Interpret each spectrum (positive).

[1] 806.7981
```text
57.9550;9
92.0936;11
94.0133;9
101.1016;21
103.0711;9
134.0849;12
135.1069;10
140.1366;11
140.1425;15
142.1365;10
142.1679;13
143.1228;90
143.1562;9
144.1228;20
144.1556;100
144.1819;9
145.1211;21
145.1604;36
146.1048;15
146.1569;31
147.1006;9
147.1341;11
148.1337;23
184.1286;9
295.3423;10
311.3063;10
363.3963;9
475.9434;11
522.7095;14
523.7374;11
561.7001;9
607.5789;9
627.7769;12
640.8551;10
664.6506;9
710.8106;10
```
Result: Fragments with one fitting formula: 148.1337 C7H18NO2+, 140.1425 C9H18N+. It comes off at 664 s.

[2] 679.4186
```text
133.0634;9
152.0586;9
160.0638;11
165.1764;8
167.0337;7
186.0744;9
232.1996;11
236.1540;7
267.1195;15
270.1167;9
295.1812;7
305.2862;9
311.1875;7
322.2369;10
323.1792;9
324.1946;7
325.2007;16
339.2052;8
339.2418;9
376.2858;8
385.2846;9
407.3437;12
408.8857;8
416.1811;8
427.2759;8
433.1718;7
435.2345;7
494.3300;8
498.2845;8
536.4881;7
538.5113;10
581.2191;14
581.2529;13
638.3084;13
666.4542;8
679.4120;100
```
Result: Best ion formula, uncertain: C39H60NaO8+. Another ion of the same compound would help confirm this. It comes off at 469 s.

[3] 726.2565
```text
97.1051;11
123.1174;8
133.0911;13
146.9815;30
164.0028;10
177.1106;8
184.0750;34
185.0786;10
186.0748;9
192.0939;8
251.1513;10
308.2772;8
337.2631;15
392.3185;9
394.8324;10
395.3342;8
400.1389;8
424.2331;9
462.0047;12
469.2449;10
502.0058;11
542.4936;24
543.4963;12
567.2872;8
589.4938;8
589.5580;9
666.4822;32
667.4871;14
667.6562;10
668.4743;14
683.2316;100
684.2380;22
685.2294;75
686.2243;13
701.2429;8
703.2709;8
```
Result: Fragments with one fitting formula: 123.1174 C9H15+. It comes off at 521 s.

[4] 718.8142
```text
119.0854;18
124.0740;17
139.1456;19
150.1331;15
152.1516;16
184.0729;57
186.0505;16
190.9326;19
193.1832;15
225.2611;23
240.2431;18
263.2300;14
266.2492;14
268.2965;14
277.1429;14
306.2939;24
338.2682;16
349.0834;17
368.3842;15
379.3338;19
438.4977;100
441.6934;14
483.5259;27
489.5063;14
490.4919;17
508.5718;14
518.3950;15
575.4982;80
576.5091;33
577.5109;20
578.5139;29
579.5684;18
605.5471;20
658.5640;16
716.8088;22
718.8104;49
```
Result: Fragments with one fitting formula: 119.0854 C9H11+. It comes off at 629 s.

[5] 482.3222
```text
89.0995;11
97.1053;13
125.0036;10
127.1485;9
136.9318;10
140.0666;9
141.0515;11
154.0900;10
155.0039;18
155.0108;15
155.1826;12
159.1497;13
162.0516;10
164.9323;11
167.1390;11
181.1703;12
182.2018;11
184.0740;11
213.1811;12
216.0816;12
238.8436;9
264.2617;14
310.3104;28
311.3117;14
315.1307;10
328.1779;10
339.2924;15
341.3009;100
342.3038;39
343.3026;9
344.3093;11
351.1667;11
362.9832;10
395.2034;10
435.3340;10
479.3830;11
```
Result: Best ion formula, uncertain: C23H49NO7P+. Possibly formed in the source. It comes off at 384 s.

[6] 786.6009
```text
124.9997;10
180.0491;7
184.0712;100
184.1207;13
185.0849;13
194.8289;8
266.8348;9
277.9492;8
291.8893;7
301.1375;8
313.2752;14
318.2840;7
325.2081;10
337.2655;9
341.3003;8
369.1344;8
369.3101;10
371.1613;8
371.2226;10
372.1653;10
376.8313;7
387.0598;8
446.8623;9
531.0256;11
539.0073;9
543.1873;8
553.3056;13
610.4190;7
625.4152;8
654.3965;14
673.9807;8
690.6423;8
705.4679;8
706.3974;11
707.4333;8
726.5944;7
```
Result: Best ion formula, uncertain: C44H85NO8P+. It comes off at 354 s.

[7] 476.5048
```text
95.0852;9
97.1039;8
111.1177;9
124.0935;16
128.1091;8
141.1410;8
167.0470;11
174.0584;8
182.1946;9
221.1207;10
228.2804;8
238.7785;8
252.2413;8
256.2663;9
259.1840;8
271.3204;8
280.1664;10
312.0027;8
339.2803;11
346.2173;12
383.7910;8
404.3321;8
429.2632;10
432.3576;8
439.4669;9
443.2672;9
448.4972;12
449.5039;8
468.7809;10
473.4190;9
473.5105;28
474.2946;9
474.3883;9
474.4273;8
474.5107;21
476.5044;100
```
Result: Fragments with one fitting formula: 111.1177 C8H15+, 95.0852 C7H11+. It comes off at 679 s.

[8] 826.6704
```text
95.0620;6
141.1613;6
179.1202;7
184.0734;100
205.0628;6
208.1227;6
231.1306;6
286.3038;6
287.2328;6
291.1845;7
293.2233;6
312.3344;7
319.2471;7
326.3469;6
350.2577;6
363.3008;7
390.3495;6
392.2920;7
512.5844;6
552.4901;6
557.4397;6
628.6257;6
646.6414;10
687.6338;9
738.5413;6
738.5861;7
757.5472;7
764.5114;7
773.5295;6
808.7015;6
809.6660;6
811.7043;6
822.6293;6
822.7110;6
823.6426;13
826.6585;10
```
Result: Tentatively the lipid PC O-40:3 (C48H92NO7P, [M+H]+). (p = 0.57). It comes off at 579 s.
Peak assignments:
- 826.6585 = precursor
- 628.6257 = C39H82NO4+
- 363.3008 = C20H44O3P+
- 293.2233 = C15H34O3P+
- 205.0628 = C8H14O4P+
- 184.0734 = C5H15NO4P+

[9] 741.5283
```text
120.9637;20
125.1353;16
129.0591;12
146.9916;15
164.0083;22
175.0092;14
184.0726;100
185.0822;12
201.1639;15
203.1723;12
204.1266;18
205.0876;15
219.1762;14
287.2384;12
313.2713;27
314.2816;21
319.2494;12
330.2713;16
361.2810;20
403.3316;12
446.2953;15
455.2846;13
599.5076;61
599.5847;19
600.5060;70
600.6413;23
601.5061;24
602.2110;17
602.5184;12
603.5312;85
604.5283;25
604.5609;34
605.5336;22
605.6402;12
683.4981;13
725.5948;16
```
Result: Best ion formula, uncertain: C41H75NO8P+. The selected precursor is its M+1 isotope peak. (p = 0.71). It comes off at 552 s.

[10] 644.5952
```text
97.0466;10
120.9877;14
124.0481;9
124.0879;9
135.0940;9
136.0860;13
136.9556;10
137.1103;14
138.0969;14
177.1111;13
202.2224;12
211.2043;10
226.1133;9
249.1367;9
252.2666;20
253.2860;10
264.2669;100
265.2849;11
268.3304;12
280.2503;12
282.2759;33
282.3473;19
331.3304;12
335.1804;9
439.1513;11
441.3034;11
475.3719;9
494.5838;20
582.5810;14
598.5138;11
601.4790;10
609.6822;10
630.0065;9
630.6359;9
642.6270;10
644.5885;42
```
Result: Tentatively the lipid Cer 40:1;O2 (C40H79NO3, [M+Na]+). It comes off at 747 s.

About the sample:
Organism listed for the study: Pseudomonas aeruginosa group
Acquired on: maXis
Material: sputum culture in artificial CF medium
Setting: pH 5.5
Project: WinCF pH Experiments
Keywords: cystic fibrosis
MassIVE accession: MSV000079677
